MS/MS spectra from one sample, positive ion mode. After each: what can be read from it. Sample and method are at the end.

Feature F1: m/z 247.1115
56.050 41 C3H6N+
61.011 25 C2H5S+
70.065 35 C4H8N+
86.096 8 C5H12N+
104.053 60 C4H10NS+
116.071 100 C5H10NO2+
199.107 6 C9H15N2O3+ (CH4S lost)
247.110 19 precursor
Assignment: Likely Methionylproline, CSCCC(N)C(=O)N1CCCC1C(=O)O or a close isomer (C10H18N2O3S, [M+H]+). Likely class: Carboxylic acids and derivatives. Estimated probability 0.76. RT 2.8 min.
Candidates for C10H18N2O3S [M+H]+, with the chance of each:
- Methionylproline, CSCCC(N)C(=O)N1CCCC1C(=O)O (0.76)
- not listed (0.24)

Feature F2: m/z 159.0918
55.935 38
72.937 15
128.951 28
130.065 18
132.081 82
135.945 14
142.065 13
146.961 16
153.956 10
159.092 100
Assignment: Composition C10H11N2+; not identified further. RT 2.8 min.

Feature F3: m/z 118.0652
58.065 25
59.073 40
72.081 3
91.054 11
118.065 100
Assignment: Composition C8H8N+; not identified further. RT 2.9 min.

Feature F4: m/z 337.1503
76.039 6 C2H6NO2+
120.081 100 C8H10N+
133.061 11 C4H9N2O3+
177.102 47 C10H13N2O+
205.097 17 C11H13N2O2+
Assignment: Tentatively NCC(=O)NC(Cc1ccccc1)C(=O)NCC(=O)NCC(=O)O or a related isomer (C15H20N4O5, [M+H]+). Likely class: Polypeptides. Estimated probability 0.68. RT 2.9 min.
Candidates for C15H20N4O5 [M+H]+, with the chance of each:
- NCC(=O)NC(Cc1ccccc1)C(=O)NCC(=O)NCC(=O)O (0.68)
- not listed (0.32)

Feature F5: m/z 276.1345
85.028 9 C4H5O2+
88.039 9 C3H6NO2+
130.065 25 C9H8N+
132.081 58 C9H10N+
142.065 12 C10H8N+
144.081 51 C10H10N+
159.092 100 C10H11N2+
170.060 23 C11H8NO+
259.107 67 C14H15N2O3+ (NH3 lost)
276.134 8 precursor
Assignment: Likely tryptophylalanine, CC(NC(=O)C(N)Cc1c[nH]c2ccccc12)C(=O)O or a close isomer (C14H17N3O3, [M+H]+). Likely class: Carboxylic acids and derivatives. Estimated probability 0.74. RT 3.1 min.
Candidates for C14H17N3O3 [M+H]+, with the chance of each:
- tryptophylalanine, CC(NC(=O)C(N)Cc1c[nH]c2ccccc12)C(=O)O (0.74)
- not listed (0.26)

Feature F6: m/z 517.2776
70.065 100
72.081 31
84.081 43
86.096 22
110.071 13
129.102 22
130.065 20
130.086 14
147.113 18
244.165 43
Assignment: By mass alone: 147.113 C6H15N2O2+, 130.086 C6H12NO2+, 130.065 C9H8N+, 129.102 C6H13N2O+, 110.071 C5H8N3+, 86.096 C5H12N+, 84.081 C5H10N+, 72.081 C4H10N+, 70.065 C4H8N+. Tentative formulas, best first: C25H37N6O6+ (score 0.16, explains 100%). RT 3.1 min.

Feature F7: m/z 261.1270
74.006 41 C2H4NS+
86.096 12 C5H12N+
102.001 3 C3H4NOS+
102.037 11 C4H8NS+
124.076 71 C7H10NO+
159.095 11 C7H15N2S+
187.090 47 C8H15N2OS+ (C3H6O2 lost)
215.085 3 C9H15N2O2S+ (C2H6O lost)
233.095 15 C9H17N2O3S+ (C2H4 lost)
261.126 100 precursor
Assignment: Tentative composition C11H21N2O3S+. This scan alone may not settle the call. Estimated probability 0.77. RT 3.1 min.

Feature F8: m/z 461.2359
70.065 79 C4H8N+
72.081 100 C4H10N+
86.096 42 C5H12N+
113.071 27 C5H9N2O+
115.087 32 C5H11N2O+
132.102 17 C6H14NO2+
172.108 22 C7H14N3O2+
231.170 41 C11H23N2O3+
247.128 22 C10H19N2O5+
313.114 20 C12H17N4O6+
Assignment: Ion C18H33N6O8+, likely [M+H]+ of C18H32N6O8; structure open. Likely class: Carboxylic acids and derivatives. This scan alone may not settle the call. Estimated probability 0.90. RT 3.1 min.

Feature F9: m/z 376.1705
70.065 35 C4H8N+
84.044 51 C4H6NO+
86.096 100 C5H12N+
88.039 18 C3H6NO2+
102.055 22 C4H8NO2+
132.102 63 C6H14NO2+
181.061 24 C8H9N2O3+
199.071 13 C8H11N2O4+
227.066 14 C9H11N2O5+
245.076 12 C9H13N2O6+
Assignment: Tentatively Glu-Asp-Ile, CCC(C)C(NC(=O)C(CC(=O)O)NC(=O)C(N)CCC(=O)O)C(=O)O or a related isomer (C15H25N3O8, [M+H]+). Estimated probability 0.52. RT 3.1 min.
Candidates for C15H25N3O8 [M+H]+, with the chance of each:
- Glu-Asp-Ile, CCC(C)C(NC(=O)C(CC(=O)O)NC(=O)C(N)CCC(=O)O)C(=O)O (0.28)
- Glu-Asp-Leu, CC(C)CC(NC(=O)C(CC(=O)O)NC(=O)C(N)CCC(=O)O)C(=O)O (0.05)
- not listed (0.67)

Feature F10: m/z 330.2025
70.065 100 C4H8N+
84.081 6 C5H10N+
86.096 22 C5H12N+
183.149 5 C10H19N2O+
211.144 7 C11H19N2O2+
217.118 51 C9H17N2O4+
330.202 16 precursor
Assignment: Tentatively Ile-Pro-Thr, CCC(C)C(N)C(=O)N1CCCC1C(=O)NC(C(=O)O)C(C)O or a related isomer (C15H27N3O5, [M+H]+). Likely class: Carboxylic acids and derivatives. Estimated probability 0.62. RT 3.2 min.
Candidates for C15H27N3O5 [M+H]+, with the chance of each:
- Ile-Pro-Thr, CCC(C)C(N)C(=O)N1CCCC1C(=O)NC(C(=O)O)C(C)O (0.62)
- Leu-Pro-Thr, CC(C)CC(N)C(=O)N1CCCC1C(=O)NC(C(=O)O)C(C)O (0.12)
- not listed (0.26)

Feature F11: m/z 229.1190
70.065 30 C4H8N+
86.096 66 C5H12N+
116.071 100 C5H10NO2+
Assignment: Tentative composition C10H17N2O4+. Estimated probability 0.59. RT 3.2 min.

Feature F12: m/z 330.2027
70.065 100 C4H8N+
86.096 18 C5H12N+
183.149 7 C10H19N2O+
211.144 10 C11H19N2O2+
217.118 45 C9H17N2O4+
330.202 16 precursor
Assignment: Tentatively Ile-Pro-Thr, CCC(C)C(N)C(=O)N1CCCC1C(=O)NC(C(=O)O)C(C)O or a related isomer (C15H27N3O5, [M+H]+). Likely class: Carboxylic acids and derivatives. Estimated probability 0.62. RT 3.2 min.
Candidates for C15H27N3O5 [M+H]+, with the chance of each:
- Ile-Pro-Thr, CCC(C)C(N)C(=O)N1CCCC1C(=O)NC(C(=O)O)C(C)O (0.62)
- Leu-Pro-Thr, CC(C)CC(N)C(=O)N1CCCC1C(=O)NC(C(=O)O)C(C)O (0.12)
- not listed (0.26)

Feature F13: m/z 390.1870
84.044 100 C4H6NO+
86.096 74 C5H12N+
102.055 44 C4H8NO2+
132.102 79 C6H14NO2+
167.082 15 C8H11N2O2+
195.076 14 C9H11N2O3+
213.087 11 C9H13N2O4+
231.097 13 C9H15N2O5+
241.082 22 C10H13N2O5+
259.092 14 C10H15N2O6+
Assignment: Tentatively Glu-Glu-Leu, CC(C)CC(NC(=O)C(CCC(=O)O)NC(=O)C(N)CCC(=O)O)C(=O)O or a related isomer (C16H27N3O8, [M+H]+). Estimated probability 0.52. RT 3.2 min.
Candidates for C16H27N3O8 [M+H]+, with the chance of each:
- Glu-Glu-Leu, CC(C)CC(NC(=O)C(CCC(=O)O)NC(=O)C(N)CCC(=O)O)C(=O)O (0.34)
- Glu-Glu-Ile, CCC(C)C(NC(=O)C(CCC(=O)O)NC(=O)C(N)CCC(=O)O)C(=O)O (0.10)
- not listed (0.56)

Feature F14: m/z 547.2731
70.065 100 C4H8N+
84.044 74 C4H6NO+
86.096 64 C5H12N+
102.055 56 C4H8NO2+
113.071 38 C5H9N2O+
115.087 40 C5H11N2O+
132.102 21 C6H14NO2+
197.129 24 C10H17N2O2+
243.134 27 C11H19N2O4+
252.098 18 C11H14N3O4+
Assignment: Ion C22H39N6O10+, likely [M+H]+ of C22H38N6O10; structure open. Likely class: Carboxylic acids and derivatives. This scan alone may not settle the call. Estimated probability 0.87. RT 3.3 min.
Candidates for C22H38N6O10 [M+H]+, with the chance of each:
- CC(C)CC(NC(=O)C(N)CO)C(=O)NC(CCC(N)=O)C(=O)NC(CCC(=O)O)C(=O)NC(C)C(=O)O (in silico) (0.14)
- not listed (0.86)

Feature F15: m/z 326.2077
70.065 100 C4H8N+
86.096 20 C5H12N+
98.060 5 C5H8NO+
116.071 18 C5H10NO2+
183.149 16 C10H19N2O+
211.144 30 C11H19N2O2+
213.123 43 C10H17N2O3+
326.208 12 precursor
Assignment: Tentatively Ile-Pro-Pro, CCC(C)C(N)C(=O)N1CCCC1C(=O)N1CCCC1C(=O)O or a related isomer (C16H27N3O4, [M+H]+). Likely class: Polypeptides. Estimated probability 0.57. RT 3.3 min.
Candidates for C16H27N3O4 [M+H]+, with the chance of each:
- Ile-Pro-Pro, CCC(C)C(N)C(=O)N1CCCC1C(=O)N1CCCC1C(=O)O (0.57)
- Leu-Pro-Pro, CC(C)CC(N)C(=O)N1CCCC1C(=O)N1CCCC1C(=O)O (0.13)
- not listed (0.30)

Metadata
Source: Homo sapiens
Mass spectrometer: Q Exactive
Clinical group: cystic fibrosis
Treatment: before Trikafta
Title: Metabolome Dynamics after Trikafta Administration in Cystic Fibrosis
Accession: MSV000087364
